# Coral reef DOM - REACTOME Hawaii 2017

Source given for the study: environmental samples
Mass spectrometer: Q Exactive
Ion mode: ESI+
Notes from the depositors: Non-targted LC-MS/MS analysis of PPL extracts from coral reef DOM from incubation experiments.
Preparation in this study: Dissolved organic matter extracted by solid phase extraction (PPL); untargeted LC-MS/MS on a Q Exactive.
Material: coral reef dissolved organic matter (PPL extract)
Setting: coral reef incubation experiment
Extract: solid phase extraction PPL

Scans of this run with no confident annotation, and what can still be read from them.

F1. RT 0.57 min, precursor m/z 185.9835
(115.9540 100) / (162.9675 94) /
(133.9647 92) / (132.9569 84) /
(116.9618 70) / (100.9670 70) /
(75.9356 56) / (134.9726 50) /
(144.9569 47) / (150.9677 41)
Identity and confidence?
Reads as inorganic or metal-containing ion. Confidence 0.80.

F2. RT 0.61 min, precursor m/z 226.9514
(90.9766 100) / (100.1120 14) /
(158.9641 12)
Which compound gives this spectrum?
Reads as inorganic or metal-containing ion. Confidence 0.80.

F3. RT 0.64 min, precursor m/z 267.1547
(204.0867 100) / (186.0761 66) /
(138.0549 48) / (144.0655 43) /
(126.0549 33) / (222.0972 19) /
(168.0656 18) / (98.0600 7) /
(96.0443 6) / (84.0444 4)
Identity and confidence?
Unassigned.

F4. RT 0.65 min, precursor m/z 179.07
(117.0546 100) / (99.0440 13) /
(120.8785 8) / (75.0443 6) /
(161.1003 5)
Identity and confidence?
By mass alone: 99.0440 C5H7O2+, 75.0443 C3H7O2+.

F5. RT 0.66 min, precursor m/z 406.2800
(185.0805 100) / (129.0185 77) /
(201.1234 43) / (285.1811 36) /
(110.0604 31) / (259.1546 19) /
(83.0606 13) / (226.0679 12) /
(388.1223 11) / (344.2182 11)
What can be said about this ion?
By mass alone: 129.0185 C5H5O4+, 110.0604 C6H8NO+, 83.0606 C4H7N2+.

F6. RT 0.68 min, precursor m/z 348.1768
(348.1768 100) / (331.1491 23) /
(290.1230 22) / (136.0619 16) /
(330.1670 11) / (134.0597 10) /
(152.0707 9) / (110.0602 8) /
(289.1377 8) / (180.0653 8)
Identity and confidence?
By mass alone: 152.0707 C8H10NO2+, 136.0619 C5H6N5+, 110.0602 C6H8NO+. Often a marker: 136.0619 (protonated adenine); isomers are possible.

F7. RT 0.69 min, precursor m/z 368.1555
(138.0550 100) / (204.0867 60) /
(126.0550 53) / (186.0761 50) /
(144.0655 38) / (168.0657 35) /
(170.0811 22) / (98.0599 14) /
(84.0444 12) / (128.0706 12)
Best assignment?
By mass alone: 170.0811 C8H12NO3+, 168.0657 C8H10NO3+, 144.0655 C6H10NO3+, 138.0550 C7H8NO2+, 128.0706 C6H10NO2+, 126.0550 C6H8NO2+, 98.0599 C5H8NO+, 84.0444 C4H6NO+.

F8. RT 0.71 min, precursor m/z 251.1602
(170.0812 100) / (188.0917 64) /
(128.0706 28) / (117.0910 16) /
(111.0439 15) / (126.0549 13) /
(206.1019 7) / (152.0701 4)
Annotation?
By mass alone: 117.0910 C6H13O2+.

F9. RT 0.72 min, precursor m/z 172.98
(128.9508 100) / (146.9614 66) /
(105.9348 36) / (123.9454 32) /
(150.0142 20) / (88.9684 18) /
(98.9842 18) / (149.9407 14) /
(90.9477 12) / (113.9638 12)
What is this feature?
Reads as inorganic or metal-containing ion. Confidence 0.80.

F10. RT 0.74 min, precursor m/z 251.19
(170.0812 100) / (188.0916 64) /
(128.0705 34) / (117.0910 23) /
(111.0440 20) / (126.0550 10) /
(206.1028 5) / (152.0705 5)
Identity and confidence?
Not annotated.

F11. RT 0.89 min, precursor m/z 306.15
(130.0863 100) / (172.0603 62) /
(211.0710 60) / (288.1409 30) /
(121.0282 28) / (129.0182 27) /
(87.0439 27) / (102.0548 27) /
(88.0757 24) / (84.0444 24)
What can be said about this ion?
By mass alone: 130.0863 C6H12NO2+, 102.0548 C4H8NO2+, 88.0757 C4H10NO+, 87.0439 C4H7O2+, 84.0444 C4H6NO+. Often a marker: 84.0444 (glutamate or glutamine fragment); isomers are possible.

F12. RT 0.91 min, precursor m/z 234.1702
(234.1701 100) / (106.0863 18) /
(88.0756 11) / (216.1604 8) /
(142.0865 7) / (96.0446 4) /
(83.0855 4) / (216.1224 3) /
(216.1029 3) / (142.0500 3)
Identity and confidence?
By mass alone: 106.0863 C4H12NO2+, 88.0756 C4H10NO+, 83.0855 C6H11+.

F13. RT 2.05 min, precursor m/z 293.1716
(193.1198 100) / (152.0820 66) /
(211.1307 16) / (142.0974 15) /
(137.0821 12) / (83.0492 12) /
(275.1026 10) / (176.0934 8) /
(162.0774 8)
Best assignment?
By mass alone: 162.0774 C7H8N5+, 152.0820 C7H10N3O+, 142.0974 C6H12N3O+, 137.0821 C6H9N4+, 83.0492 C5H7O+.

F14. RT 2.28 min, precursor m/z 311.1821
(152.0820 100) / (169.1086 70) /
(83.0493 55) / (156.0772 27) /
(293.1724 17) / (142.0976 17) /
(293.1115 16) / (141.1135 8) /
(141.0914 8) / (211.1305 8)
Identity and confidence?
By mass alone: 169.1086 C7H13N4O+, 152.0820 C7H10N3O+, 142.0976 C6H12N3O+, 141.1135 C6H13N4+, 141.0914 C8H13O2+, 83.0493 C5H7O+.

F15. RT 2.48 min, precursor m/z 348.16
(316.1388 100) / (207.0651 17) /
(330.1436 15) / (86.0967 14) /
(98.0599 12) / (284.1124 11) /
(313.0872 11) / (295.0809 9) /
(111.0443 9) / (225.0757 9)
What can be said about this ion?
By mass alone: 111.0443 C6H7O2+, 98.0599 C5H8NO+, 86.0967 C5H12N+.

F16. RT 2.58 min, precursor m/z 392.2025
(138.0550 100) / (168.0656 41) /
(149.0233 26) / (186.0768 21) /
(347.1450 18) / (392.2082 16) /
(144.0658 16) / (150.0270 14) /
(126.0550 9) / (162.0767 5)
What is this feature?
By mass alone: 168.0656 C8H10NO3+, 144.0658 C6H10NO3+, 138.0550 C7H8NO2+, 126.0550 C6H8NO2+.

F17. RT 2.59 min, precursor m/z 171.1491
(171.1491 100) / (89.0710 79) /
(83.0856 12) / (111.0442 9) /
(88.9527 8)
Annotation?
By mass alone: 89.0710 C3H9N2O+, 83.0856 C6H11+.

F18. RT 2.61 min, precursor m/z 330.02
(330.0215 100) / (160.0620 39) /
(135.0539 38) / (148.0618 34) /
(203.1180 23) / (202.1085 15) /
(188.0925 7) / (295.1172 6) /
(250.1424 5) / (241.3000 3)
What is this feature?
No confident match or formula.

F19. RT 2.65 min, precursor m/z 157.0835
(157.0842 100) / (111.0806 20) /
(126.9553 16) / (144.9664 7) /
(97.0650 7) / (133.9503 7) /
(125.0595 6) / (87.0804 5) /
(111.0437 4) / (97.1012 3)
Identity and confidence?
By mass alone: 87.0804 C5H11O+.

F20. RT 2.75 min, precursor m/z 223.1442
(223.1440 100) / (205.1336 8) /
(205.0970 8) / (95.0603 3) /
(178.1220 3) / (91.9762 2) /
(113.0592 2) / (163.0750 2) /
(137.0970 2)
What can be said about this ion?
By mass alone: 95.0603 C5H7N2+.

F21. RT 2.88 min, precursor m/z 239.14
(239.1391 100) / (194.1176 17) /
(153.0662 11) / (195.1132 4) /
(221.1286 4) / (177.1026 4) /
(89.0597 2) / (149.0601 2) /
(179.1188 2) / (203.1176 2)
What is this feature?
By mass alone: 153.0662 C7H9N2O2+, 89.0597 C4H9O2+.

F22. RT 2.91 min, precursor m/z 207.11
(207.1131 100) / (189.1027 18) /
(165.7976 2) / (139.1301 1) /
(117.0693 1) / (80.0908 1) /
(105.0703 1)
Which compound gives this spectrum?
Not annotated.

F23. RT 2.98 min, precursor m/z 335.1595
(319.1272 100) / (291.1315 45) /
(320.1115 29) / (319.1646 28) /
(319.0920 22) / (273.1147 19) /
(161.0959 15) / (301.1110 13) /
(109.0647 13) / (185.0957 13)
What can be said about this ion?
By mass alone: 109.0647 C7H9O+.

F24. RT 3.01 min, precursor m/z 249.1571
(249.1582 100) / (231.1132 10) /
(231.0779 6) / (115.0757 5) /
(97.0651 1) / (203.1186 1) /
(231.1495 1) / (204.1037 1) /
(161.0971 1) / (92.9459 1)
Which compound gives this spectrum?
By mass alone: 115.0757 C6H11O2+, 97.0651 C6H9O+.

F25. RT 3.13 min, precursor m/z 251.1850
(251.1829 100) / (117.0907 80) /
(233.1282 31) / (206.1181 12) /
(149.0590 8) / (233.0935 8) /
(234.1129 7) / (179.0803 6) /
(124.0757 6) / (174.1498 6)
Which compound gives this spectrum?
By mass alone: 124.0757 C7H10NO+.

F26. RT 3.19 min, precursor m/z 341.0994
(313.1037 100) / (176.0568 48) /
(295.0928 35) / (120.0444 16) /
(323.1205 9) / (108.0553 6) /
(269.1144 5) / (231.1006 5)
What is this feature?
By mass alone: 108.0553 C5H6N3+.

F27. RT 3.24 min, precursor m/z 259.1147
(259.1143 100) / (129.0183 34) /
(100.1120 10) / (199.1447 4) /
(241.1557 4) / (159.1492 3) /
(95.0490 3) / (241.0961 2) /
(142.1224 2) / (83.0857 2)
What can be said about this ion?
By mass alone: 100.1120 C6H14N+, 95.0490 C6H7O+, 83.0857 C6H11+.

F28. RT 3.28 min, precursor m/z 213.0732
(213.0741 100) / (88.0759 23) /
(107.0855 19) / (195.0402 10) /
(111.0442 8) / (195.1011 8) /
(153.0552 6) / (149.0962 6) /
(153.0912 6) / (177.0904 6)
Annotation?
Unassigned.

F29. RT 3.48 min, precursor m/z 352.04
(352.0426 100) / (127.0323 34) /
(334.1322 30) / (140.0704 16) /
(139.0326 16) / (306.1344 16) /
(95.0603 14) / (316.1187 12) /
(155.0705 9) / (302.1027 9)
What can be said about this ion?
By mass alone: 140.0704 C7H10NO2+, 95.0603 C5H7N2+.

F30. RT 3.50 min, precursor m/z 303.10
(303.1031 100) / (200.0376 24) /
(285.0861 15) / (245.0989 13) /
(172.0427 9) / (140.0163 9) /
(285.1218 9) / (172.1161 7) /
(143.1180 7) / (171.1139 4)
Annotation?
By mass alone: 143.1180 C7H15N2O+.
